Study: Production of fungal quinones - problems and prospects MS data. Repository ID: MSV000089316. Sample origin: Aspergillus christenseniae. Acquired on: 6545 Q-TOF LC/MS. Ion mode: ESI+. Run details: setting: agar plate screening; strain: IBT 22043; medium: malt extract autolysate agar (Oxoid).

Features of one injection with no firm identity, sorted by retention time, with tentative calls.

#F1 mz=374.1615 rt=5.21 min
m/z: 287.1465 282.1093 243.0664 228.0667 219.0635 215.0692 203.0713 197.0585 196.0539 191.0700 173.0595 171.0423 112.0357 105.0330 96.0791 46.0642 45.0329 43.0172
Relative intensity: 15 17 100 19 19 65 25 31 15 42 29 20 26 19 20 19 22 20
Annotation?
Ion formula probably C20H24NO6+.
Annotated peaks: 282.1093 C17H16NO3+ (C3H8O3 lost) | 243.0664 C17H9NO+• | 219.0635 C12H11O4+ | 215.0692 C13H11O3+ | 203.0713 C15H9N+• | 197.0585 C13H9O2+ | 191.0700 C11H11O3+ | 173.0595 C11H9O2+ | 171.0423 C11H7O2+ | 105.0330 C7H5O+ | 96.0791 C6H10N+ | 46.0642 C2H8N+ | 45.0329 C2H5O+ | 43.0172 C2H3O+
Possible structures for C20H23NO6 [M+H]+ (probability): CCCCC(NC(=O)COc1ccc2c3c(c(=O)oc2c1)CCC3)C(=O)O, p=10% | O=C(O)CCCCCNC(=O)COc1ccc2c3c(c(=O)oc2c1)CCC3, p=6% | CCC(C)C(NC(=O)COc1ccc2c3c(c(=O)oc2c1)CCC3)C(=O)O, p=3% | CC(C)CC(NC(=O)COc1ccc2c3c(c(=O)oc2c1)CCC3)C(=O)O, p=3% | none of these, p=78%

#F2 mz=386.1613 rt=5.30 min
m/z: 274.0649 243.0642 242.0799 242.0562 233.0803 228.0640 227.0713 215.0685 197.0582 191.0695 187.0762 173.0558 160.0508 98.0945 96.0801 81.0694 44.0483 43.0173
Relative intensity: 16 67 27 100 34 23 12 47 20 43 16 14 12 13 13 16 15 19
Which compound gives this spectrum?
Ion formula probably C21H24NO6+.
Annotated peaks: 243.0642 C14H11O4+ | 242.0799 C14H12NO3+ | 242.0562 C14H10O4+• | 233.0803 C13H13O4+ | 228.0640 C13H10NO3+ | 215.0685 C13H11O3+ | 197.0582 C13H9O2+ | 191.0695 C11H11O3+ | 160.0508 C10H8O2+• | 96.0801 C6H10N+ | 81.0694 C6H9+ | 44.0483 C2H6N+ | 43.0173 C2H3O+

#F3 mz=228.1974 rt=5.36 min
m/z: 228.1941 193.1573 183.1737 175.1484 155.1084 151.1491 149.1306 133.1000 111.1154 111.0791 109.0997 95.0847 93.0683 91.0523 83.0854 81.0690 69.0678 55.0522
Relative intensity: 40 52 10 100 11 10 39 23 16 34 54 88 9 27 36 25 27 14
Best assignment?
Ion formula C13H26NO2+; adduct and structure open.
Annotated peaks: 228.1941 precursor | 193.1573 C13H21O+ (H2O + NH3 lost) | 183.1737 C12H23O+ (CH3NO lost) | 149.1306 C11H17+ (C2H9NO2 lost) | 133.1000 C10H13+ (C3H13NO2 lost) | 111.1154 C8H15+ | 111.0791 C7H11O+ | 109.0997 C8H13+ | 95.0847 C7H11+ | 93.0683 C7H9+ | 83.0854 C6H11+ | 81.0690 C6H9+

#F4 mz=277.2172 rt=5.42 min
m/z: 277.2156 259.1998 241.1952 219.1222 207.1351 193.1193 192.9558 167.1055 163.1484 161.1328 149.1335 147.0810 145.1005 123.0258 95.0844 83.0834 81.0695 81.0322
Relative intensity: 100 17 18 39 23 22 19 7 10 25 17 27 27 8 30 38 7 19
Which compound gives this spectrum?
C18H29O2+; most likely C18H28O2 as [M+H]+. No structure assigned.

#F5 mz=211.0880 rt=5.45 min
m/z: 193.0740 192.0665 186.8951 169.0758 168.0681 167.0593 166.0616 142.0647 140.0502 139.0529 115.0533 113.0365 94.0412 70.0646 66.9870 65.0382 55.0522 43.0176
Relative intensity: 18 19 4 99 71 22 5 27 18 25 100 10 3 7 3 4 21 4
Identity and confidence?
[M+H]+ of C13H10N2O; a weak lead is 1-acetyl beta carboline, CC(=O)c1nccc2c1[nH]c1ccccc12 or something close to it.
Annotated peaks: 193.0740 C13H9N2+ (H2O lost) | 192.0665 C13H8N2+• | 169.0758 C11H9N2+ (C2H2O lost) | 167.0593 C11H7N2+ (C2H4O lost) | 142.0647 C10H8N+ (C3H3NO lost) | 139.0529 C11H7+ (C2H4N2O lost) | 115.0533 C9H7+ (C4H4N2O lost)
Possible structures for C13H10N2O [M+H]+ (probability): 1-acetyl beta carboline, CC(=O)c1nccc2c1[nH]c1ccccc12, p=46% | 1-(1H-perimidin-2-yl)ethanone, CC(=O)C1=Nc2cccc3cccc(c23)N1, p=6% | 1-(9H-pyrido[3,4-b]indol-4-yl)ethanone, CC(=O)c1cncc2[nH]c3ccccc3c12, p=3% | none of these, p=45%

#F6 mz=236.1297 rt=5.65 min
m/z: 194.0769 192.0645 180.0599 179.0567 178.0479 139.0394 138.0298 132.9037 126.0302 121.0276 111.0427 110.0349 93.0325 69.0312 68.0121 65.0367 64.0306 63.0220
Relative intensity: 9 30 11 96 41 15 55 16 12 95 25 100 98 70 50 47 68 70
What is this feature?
Ion formula probably C13H18NO3+.
Annotated peaks: 192.0645 C10H10NO3+ (C3H8 lost) | 179.0567 C9H9NO3+• | 178.0479 C9H8NO3+ (C4H10 lost) | 138.0298 C7H6O3+• | 126.0302 C6H6O3+• | 121.0276 C7H5O2+ | 111.0427 C6H7O2+ | 110.0349 C6H6O2+• | 93.0325 C6H5O+ | 68.0121 C3H2NO+ | 64.0306 C5H4+• | 63.0220 C5H3+

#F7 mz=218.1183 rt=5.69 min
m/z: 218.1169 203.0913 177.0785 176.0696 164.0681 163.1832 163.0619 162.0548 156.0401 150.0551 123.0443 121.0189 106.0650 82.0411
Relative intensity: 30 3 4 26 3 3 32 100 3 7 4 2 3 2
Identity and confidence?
Ion formula probably C13H16NO2+. A better scan would help confirm this.

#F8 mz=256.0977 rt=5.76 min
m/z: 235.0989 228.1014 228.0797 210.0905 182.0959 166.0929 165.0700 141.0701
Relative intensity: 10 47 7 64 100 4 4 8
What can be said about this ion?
C15H14NO3+; most likely C15H13NO3 as [M+H]+. No structure assigned.
Annotated peaks: 228.1014 C14H14NO2+ (CO lost) | 210.0905 C14H12NO+ (CH2O2 lost) | 182.0959 C13H12N+ (C2H2O3 lost)
Possible structures for C15H13NO3 [M+H]+ (probability): O=Cc1ccc2n1C(Cc1ccccc1)C(=O)OC2, p=16% | none of these, p=84%

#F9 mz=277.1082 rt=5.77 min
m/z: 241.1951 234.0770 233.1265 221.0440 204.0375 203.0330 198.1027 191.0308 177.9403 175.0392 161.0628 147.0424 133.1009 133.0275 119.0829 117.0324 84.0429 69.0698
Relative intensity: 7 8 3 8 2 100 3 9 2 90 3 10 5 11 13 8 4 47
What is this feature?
C15H17O5+; most likely C15H16O5 as [M+H]+. No structure assigned.
Annotated peaks: 221.0440 C11H9O5+ (C4H8 lost) | 203.0330 C11H7O4+ (C4H10O lost) | 147.0424 C9H7O2+ | 133.1009 C10H13+ | 133.0275 C8H5O2+ | 117.0324 C8H5O+ | 69.0698 C5H9+

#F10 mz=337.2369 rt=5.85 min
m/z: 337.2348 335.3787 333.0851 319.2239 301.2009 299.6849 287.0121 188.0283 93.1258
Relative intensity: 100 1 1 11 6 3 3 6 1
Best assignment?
Ion formula probably C18H34NaO4+. A better scan would help confirm this.

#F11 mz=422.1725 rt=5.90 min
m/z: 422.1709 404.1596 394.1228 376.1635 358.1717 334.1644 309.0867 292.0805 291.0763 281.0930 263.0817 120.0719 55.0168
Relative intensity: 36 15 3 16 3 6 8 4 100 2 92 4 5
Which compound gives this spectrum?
C23H24N3O5+; most likely C23H23N3O5 as [M+H]+. No structure assigned. A better scan would help confirm this.
Annotated peaks: 422.1709 precursor | 404.1596 C23H22N3O4+ (H2O lost) | 376.1635 C22H22N3O3+ (CH2O2 lost) | 55.0168 C3H3O+

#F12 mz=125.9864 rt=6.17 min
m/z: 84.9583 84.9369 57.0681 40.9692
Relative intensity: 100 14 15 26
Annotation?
Reads as inorganic or metal-containing ion.

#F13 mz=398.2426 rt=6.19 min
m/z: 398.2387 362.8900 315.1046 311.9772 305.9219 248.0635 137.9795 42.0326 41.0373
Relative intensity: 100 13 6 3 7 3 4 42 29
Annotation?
Fragments with one fitting formula: 42.0326 C2H4N+, 41.0373 C3H5+.

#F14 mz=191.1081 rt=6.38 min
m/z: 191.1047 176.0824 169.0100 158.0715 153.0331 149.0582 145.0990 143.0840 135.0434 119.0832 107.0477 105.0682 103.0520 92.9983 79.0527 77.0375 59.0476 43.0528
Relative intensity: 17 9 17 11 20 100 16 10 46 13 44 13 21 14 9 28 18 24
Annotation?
C12H15O2+; most likely C12H14O2 as [M+H]+. No structure assigned.
Annotated peaks: 191.1047 precursor | 158.0715 C11H10O+• | 149.0582 C9H9O2+ (C3H6 lost) | 143.0840 C11H11+ (CH4O2 lost) | 135.0434 C8H7O2+ (C4H8 lost) | 107.0477 C7H7O+ (C5H8O lost) | 105.0682 C8H9+ (C4H6O2 lost) | 79.0527 C6H7+ | 77.0375 C6H5+

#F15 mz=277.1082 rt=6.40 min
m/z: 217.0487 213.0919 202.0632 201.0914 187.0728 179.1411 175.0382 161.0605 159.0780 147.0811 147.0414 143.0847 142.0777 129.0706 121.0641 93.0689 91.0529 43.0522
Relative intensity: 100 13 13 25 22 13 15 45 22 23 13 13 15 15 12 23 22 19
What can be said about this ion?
Ion formula probably C15H17O5+.

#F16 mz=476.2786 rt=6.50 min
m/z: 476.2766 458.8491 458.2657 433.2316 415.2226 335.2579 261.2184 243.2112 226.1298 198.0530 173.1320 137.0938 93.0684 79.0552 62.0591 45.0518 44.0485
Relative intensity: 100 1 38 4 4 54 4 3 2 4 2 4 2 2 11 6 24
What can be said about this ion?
C23H43NO7P+; most likely C23H42NO7P as [M+H]+. No structure assigned.
Annotated peaks: 476.2766 precursor | 458.2657 C23H41NO6P+ (H2O lost) | 433.2316 C21H38O7P+ (C2H5N lost) | 415.2226 C21H36O6P+ (C2H7NO lost) | 261.2184 C18H29O+ | 198.0530 C12H8NO2+ | 62.0591 C2H8NO+ | 44.0485 C2H6N+

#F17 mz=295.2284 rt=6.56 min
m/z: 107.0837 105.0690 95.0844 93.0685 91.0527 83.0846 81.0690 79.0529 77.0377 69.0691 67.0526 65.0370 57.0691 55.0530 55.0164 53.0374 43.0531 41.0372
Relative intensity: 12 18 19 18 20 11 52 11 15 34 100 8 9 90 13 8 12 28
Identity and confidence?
Ion formula C18H31O3+; adduct and structure open.
Annotated peaks: 105.0690 C8H9+ | 95.0844 C7H11+ | 93.0685 C7H9+ | 91.0527 C7H7+ | 83.0846 C6H11+ | 81.0690 C6H9+ | 79.0529 C6H7+ | 77.0377 C6H5+ | 69.0691 C5H9+ | 57.0691 C4H9+ | 55.0530 C4H7+ | 53.0374 C4H5+ | 43.0531 C3H7+

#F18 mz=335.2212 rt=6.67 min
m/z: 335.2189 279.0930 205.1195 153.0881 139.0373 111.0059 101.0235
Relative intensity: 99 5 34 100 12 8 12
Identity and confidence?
Ion formula probably C18H32NaO4+.
Annotated peaks: 335.2189 precursor | 205.1195 C11H18NaO2+ | 153.0881 C7H14NaO2+ | 139.0373 C7H7O3+ | 101.0235 C4H5O3+

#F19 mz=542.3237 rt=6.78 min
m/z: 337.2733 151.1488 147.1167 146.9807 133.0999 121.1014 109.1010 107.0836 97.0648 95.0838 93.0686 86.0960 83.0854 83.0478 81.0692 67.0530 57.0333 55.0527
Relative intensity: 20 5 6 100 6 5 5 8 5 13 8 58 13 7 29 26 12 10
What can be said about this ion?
Likely the lipid LPC 18:2 (C26H50NO7P, [M+Na]+).
Annotated peaks: 147.1167 C11H15+ | 146.9807 C2H5NaO4P+ | 133.0999 C10H13+ | 109.1010 C8H13+ | 97.0648 C6H9O+ | 93.0686 C7H9+ | 86.0960 C5H12N+ | 83.0854 C6H11+ | 83.0478 C5H7O+ | 81.0692 C6H9+ | 67.0530 C5H7+ | 57.0333 C3H5O+

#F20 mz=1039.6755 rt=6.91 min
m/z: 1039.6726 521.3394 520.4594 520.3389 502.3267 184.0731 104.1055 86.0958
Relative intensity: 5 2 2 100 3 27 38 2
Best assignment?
Ion formula C52H101N2O14P2+; adduct and structure open. Another ion of the same compound would help confirm this. Some main peaks are unassigned, so the spectrum may be mixed.

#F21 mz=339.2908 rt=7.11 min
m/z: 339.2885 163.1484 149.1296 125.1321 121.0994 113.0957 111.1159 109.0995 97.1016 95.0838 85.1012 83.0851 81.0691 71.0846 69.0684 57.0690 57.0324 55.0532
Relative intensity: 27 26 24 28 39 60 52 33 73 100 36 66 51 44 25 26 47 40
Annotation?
C21H39O3+; most likely C21H40O4 as [M+H-H2O]+. No structure assigned.
Annotated peaks: 339.2885 precursor | 125.1321 C9H17+ | 121.0994 C9H13+ | 113.0957 C7H13O+ | 111.1159 C8H15+ | 109.0995 C8H13+ | 95.0838 C7H11+ | 85.1012 C6H13+ | 83.0851 C6H11+ | 81.0691 C6H9+ | 71.0846 C5H11+ | 69.0684 C5H9+ | 57.0690 C4H9+ | 57.0324 C3H5O+ | 55.0532 C4H7+

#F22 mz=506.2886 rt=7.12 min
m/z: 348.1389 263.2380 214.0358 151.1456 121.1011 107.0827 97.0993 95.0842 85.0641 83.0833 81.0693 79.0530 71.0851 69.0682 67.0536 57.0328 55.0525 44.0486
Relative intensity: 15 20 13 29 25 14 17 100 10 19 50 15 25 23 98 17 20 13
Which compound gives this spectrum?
Ranked ion formulas (unconfirmed): C22H46NNaO8P+ 0.13. Fragments with one fitting formula: 121.1011 C9H13+, 95.0842 C7H11+, 81.0693 C6H9+, 79.0530 C6H7+, 71.0851 C5H11+, 67.0536 C5H7+, 57.0328 C3H5O+, 44.0486 C2H6N+.

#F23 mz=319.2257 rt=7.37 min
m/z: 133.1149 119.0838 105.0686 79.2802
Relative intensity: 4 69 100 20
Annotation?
Ion formula probably C18H32NaO3+.
Annotated peaks: 119.0838 C9H11+ | 105.0686 C8H9+

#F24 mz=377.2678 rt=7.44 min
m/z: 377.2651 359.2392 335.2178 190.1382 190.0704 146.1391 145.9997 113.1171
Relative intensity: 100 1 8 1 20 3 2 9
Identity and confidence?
Neutral losses: C3H6 to 335.2178. Fragments with one fitting formula: 146.1391 C5H16N5+.

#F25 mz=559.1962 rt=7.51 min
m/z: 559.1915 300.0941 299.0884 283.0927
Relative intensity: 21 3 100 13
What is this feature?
Ranked ion formulas (unconfirmed): C30H32NaO9+ 0.21.
